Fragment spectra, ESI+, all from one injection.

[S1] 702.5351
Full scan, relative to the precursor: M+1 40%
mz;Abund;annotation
79.000;48;
87.044;61;C4H7O2+
89.060;999;C4H9O2+
133.086;654;C6H13O3+
169.857;36;
177.112;105;C8H17O4+
184.074;51;
211.214;171;
211.227;256;
384.674;44;
385.328;119;
673.302;54;
Interpretation: Tentatively CCCCCCCCCCCCCOCCOCCOCCOCCOCCOCCOCCOCCOCCOCCOCCO or a related isomer (C35H72O12, [M+NH4]+). Retention 4.4 min. CE 30.
Ranked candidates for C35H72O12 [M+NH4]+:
CCCCCCCCCCCCCOCCOCCOCCOCCOCCOCCOCCOCCOCCOCCOCCO (26%)
CC(C)CCCCCCCCCCOCCOCCOCCOCCOCCOCCOCCOCCOCCOCCOCCO (4%)
not listed (70%)

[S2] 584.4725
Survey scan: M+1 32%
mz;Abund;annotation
89.060;999;C4H9O2+
133.086;652;C6H13O3+
164.981;44;
177.112;166;C8H17O4+
210.071;788;
257.783;43;
373.831;47;
Interpretation: Tentatively CCCCCCCCCCCCCCOCCOCCOCCOCCOCCOCCOCCOCCO or a related isomer (C30H62O9, [M+NH4]+). Retention 4.4 min. CE 30.
Ranked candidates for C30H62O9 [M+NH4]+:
CCCCCCCCCCCCCCOCCOCCOCCOCCOCCOCCOCCOCCO (34%)
not listed (66%)

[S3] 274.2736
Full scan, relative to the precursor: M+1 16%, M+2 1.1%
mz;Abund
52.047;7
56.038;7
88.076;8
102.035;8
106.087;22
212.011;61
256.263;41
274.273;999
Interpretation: The ion is C16H36NO2+. Retention 4.4 min. CE 30.

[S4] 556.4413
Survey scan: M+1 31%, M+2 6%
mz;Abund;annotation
89.060;999;C4H9O2+
117.998;73;
133.086;599;C6H13O3+
161.836;74;
177.112;119;C8H17O4+
212.260;81;
234.211;73;
377.225;75;
438.255;74;
Interpretation: Tentatively Octaethylene glycol monododecyl ether, CCCCCCCCCCCCOCCOCCOCCOCCOCCOCCOCCOCCO or a related isomer (C28H58O9, [M+NH4]+). Retention 4.4 min. CE 30.
Ranked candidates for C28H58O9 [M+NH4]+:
Octaethylene glycol monododecyl ether, CCCCCCCCCCCCOCCOCCOCCOCCOCCOCCOCCOCCO (44%)
not listed (56%)

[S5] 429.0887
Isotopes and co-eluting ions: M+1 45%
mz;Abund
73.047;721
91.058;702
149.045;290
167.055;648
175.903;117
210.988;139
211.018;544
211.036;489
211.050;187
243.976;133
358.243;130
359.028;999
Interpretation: Likely siloxane background ion. Retention 4.5 min. CE 30.

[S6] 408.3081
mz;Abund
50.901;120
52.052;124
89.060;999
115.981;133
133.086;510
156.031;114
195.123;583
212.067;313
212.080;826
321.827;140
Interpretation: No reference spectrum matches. No confident formula. Fragments with one fitting formula: 133.086 C6H13O3+, 89.060 C4H9O2+. The spectrum may be mixed. Retention 4.5 min. CE 30.

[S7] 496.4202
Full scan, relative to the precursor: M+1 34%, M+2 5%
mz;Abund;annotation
60.086;35;
86.035;35;
89.060;999;
104.107;42;
132.037;37;
133.086;587;
158.077;41;
177.112;138;
213.820;33;
216.219;38;
228.841;40;
283.175;63;C12H27O7+
324.793;35;
364.845;45;
373.842;36;
460.008;40;
Interpretation: Ion C26H58NO7+, likely [M+NH4]+ of C26H54O7; structure open. Retention 4.4 min. CE 30.
Ranked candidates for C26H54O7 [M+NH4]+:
3,6,9,12,15,18-Hexaoxadotriacontan-1-ol, CCCCCCCCCCCCCCOCCOCCOCCOCCOCCOCCO (30%)
CCCCCCCCCCCCC(C)OCCOCCOCCOCCOCCOCCO (in silico) (7%)
not listed (63%)

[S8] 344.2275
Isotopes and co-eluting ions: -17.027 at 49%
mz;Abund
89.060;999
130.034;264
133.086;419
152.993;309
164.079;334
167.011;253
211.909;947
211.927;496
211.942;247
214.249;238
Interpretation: Tentatively heptaethylene glycol, OCCOCCOCCOCCOCCOCCOCCO (C14H30O8, [M+NH4]+). Some main peaks are unassigned, so the spectrum may be mixed. Retention 4.4 min. CE 30.

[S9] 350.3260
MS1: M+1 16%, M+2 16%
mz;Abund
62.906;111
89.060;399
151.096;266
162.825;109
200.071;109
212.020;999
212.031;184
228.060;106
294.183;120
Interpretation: Ion formula probably C19H44NO4+. This scan alone may not settle the call. Some main peaks are unassigned, so the spectrum may be mixed. Retention 4.4 min. CE 30.

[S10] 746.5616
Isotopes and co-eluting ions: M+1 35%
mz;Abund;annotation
68.949;46;
87.044;96;C4H7O2+
89.060;999;C4H9O2+
110.103;45;
114.128;45;
133.086;579;C6H13O3+
156.093;48;
177.112;83;C8H17O4+
211.830;92;
211.841;420;
211.852;82;
221.979;48;
260.789;57;
360.020;48;
384.325;87;
474.772;53;
Interpretation: Tentatively CCCCCCCCCCCCCOCCOCCOCCOCCOCCOCCOCCOCCOCCOCCOCCOCCO or a related isomer (C37H76O13, [M+NH4]+). Class: Organooxygen compounds. Retention 4.4 min. CE 30.
Ranked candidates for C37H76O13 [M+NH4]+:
CCCCCCCCCCCCCOCCOCCOCCOCCOCCOCCOCCOCCOCCOCCOCCOCCO (39%)
CC(C)CCCCCCCCCCOCCOCCOCCOCCOCCOCCOCCOCCOCCOCCOCCOCCO (4%)
not listed (57%)

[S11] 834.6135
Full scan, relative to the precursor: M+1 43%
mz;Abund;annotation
61.073;116;
71.063;97;
87.044;144;C4H7O2+
89.060;999;C4H9O2+
133.086;575;C6H13O3+
173.108;118;
191.116;114;
216.188;107;C16H24+•
508.509;149;
Interpretation: Tentatively CCCCCCCCCCCCCOCCOCCOCCOCCOCCOCCOCCOCCOCCOCCOCCOCCOCCOCCO or a related isomer (C41H84O15, [M+NH4]+). Retention 4.4 min. CE 30.
Ranked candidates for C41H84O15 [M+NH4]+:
CCCCCCCCCCCCCOCCOCCOCCOCCOCCOCCOCCOCCOCCOCCOCCOCCOCCOCCO (38%)
not listed (62%)

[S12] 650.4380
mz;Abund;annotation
96.111;63;
149.951;53;
184.073;999;C5H15NO4P+
209.119;57;
221.208;50;
240.003;59;
299.268;54;
389.659;56;
395.354;61;
Interpretation: A weak lead: PC 25:1;O, C33H64NO9P, [M+H]+. The spectrum may be mixed. Retention 4.4 min. CE 30.

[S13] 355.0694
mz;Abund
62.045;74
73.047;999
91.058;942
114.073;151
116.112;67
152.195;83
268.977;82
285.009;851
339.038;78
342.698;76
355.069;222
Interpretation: Likely siloxane background ion. The spectrum may be mixed. Retention 4.4 min. CE 30.

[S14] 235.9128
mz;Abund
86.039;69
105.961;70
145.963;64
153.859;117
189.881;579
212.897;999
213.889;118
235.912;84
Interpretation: Likely inorganic or metal-containing ion. Retention 4.4 min. CE 30.

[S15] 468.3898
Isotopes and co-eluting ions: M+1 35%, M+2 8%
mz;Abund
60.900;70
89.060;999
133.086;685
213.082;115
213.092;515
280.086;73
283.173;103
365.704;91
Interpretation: Ion C24H54NO7+, likely [M+NH4]+ of C24H50O7; structure open. Retention 4.5 min. CE 30.
Ranked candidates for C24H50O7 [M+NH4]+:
Hexaethylene glycol monododecyl ether, CCCCCCCCCCCCOCCOCCOCCOCCOCCOCCO (14%)
CCCCCCCCCCC(C)OCCOCCOCCOCCOCCOCCO (in silico) (10%)
CC(C)CC(C)CC(CC(C)C)OCCOCCOCCOCCOCCOCCO (5%)
not listed (71%)

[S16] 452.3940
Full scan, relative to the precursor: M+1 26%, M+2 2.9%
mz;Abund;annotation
83.944;51;
89.060;999;
113.012;50;
133.086;616;
140.823;56;
177.113;81;
190.796;62;
213.972;201;
213.984;137;
230.293;58;
239.149;151;C10H23O6+
268.942;64;
276.207;48;
366.693;58;
Interpretation: Likely CCCCCCCCCCCCCCOCCOCCOCCOCCOCCO or a close isomer (C24H50O6, [M+NH4]+). This scan alone may not settle the call. Retention 4.4 min. CE 30.
Ranked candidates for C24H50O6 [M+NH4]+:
CCCCCCCCCCCCCCOCCOCCOCCOCCOCCO (70%)
not listed (30%)

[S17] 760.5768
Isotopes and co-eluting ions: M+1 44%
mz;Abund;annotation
89.060;999;C4H9O2+
111.914;64;
133.086;654;C6H13O3+
212.156;100;
212.165;343;C12H22NO2+
212.178;207;
272.113;86;C12H18NO6+
322.351;70;
426.125;81;
445.658;79;
498.565;87;
Interpretation: Ion formula probably C38H82NO13+. Retention 4.4 min. CE 30.

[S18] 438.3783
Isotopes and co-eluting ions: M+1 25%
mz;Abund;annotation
89.060;999;
89.893;60;
126.964;78;
133.086;959;
161.836;96;
177.112;110;
239.148;222;C10H23O6+ (loss of C13H29N)
Interpretation: Ion C23H52NO6+, likely [M+NH4]+ of C23H48O6; structure open. Retention 4.4 min. CE 30.
Ranked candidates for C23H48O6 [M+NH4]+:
2-[2-[2-[2-(2-tridecoxyethoxy)ethoxy]ethoxy]ethoxy]ethanol, CCCCCCCCCCCCCOCCOCCOCCOCCOCCO (13%)
CCCCCCCCCCCC(C)OCCOCCOCCOCCOCCO (in silico) (8%)
CCCCCCCC(CCCCC)OCCOCCOCCOCCOCCO (3%)
not listed (76%)

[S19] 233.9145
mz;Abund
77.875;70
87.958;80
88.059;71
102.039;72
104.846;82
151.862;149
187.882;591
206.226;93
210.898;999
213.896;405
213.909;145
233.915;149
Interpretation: Likely inorganic or metal-containing ion. Retention 4.4 min. CE 30.

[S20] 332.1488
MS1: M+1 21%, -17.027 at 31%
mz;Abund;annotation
91.055;82;C7H7+
148.849;83;
149.059;999;C9H9O2+ (loss of C9H13NO3)
214.043;202;
214.055;166;
253.794;77;
325.219;79;
Interpretation: Ion formula probably C18H22NO5+. Retention 4.5 min. CE 30.
Ranked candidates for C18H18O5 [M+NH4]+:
Diethylene glycol dibenzoate, O=C(OCCOCCOC(=O)c1ccccc1)c1ccccc1 (13%)
not listed (87%)

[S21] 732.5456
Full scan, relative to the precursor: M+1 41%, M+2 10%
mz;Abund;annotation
89.060;999;C4H9O2+
118.001;85;
126.988;94;CH3O7+
130.876;83;
133.086;509;C6H13O3+
213.942;160;
213.951;459;
214.941;86;
387.778;89;
587.496;123;
635.413;111;
Interpretation: Ion formula probably C36H78NO13+. Retention 4.4 min. CE 30.
Ranked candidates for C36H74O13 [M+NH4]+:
CCCCCCCCCCCCOCCOCCOCCOCCOCCOCCOCCOCCOCCOCCOCCOCCO (39%)
not listed (61%)

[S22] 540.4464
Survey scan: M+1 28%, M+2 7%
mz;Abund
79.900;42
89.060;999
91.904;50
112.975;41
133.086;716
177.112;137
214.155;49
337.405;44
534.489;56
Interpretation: Tentatively CCCCCCCCCCCCCCOCCOCCOCCOCCOCCOCCOCCO or a related isomer (C28H58O8, [M+NH4]+). Retention 4.4 min. CE 30.
Ranked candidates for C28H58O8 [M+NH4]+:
CCCCCCCCCCCCCCOCCOCCOCCOCCOCCOCCOCCO (35%)
not listed (65%)

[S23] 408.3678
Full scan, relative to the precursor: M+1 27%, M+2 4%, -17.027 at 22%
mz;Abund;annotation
81.019;211;CH5O4+
89.060;999;
93.973;114;
133.086;506;
149.994;128;
151.096;151;C6H15O4+
195.122;522;C8H19O5+
224.860;111;
Interpretation: Tentatively 2-[2-[2-(2-tetradecoxyethoxy)ethoxy]ethoxy]ethanol, CCCCCCCCCCCCCCOCCOCCOCCOCCO or a related isomer (C22H46O5, [M+NH4]+). Retention 4.4 min. CE 30.
Ranked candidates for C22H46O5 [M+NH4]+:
2-[2-[2-(2-tetradecoxyethoxy)ethoxy]ethoxy]ethanol, CCCCCCCCCCCCCCOCCOCCOCCOCCO (37%)
not listed (63%)

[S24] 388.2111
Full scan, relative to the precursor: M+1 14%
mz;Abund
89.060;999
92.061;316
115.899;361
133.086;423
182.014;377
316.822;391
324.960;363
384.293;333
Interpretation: Ion formula probably C22H30NO5+. Some main peaks are unassigned, so the spectrum may be mixed. Retention 4.5 min. CE 30.

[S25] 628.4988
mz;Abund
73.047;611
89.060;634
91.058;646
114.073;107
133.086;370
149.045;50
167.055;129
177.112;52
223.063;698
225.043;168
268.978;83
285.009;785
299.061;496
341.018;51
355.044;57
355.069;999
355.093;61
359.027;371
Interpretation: Likely siloxane background ion. The spectrum may be mixed. Retention 4.4 min. CE 30.

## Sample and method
MS platform: Thermo Q Exactive HF-X Orbitrap
Preparation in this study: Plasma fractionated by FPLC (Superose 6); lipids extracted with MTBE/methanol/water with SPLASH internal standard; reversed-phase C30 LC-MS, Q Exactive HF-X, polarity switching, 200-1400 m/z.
This injection: run type: pooled QC; method: reversed phase C30, polarity switching; sec fraction: QC Pool; sample source: Plasma VLDL Fraction; chromatography: Reversed phase; Thermo Accucore C30 (150 x 2.1 mm, 2.6 µm)
Dataset: Lipidomics characterization from plasma VLDL fractions isolated from human PNPLA3 wild type and human PNPLA3(I148M) knock in mice.
Accession: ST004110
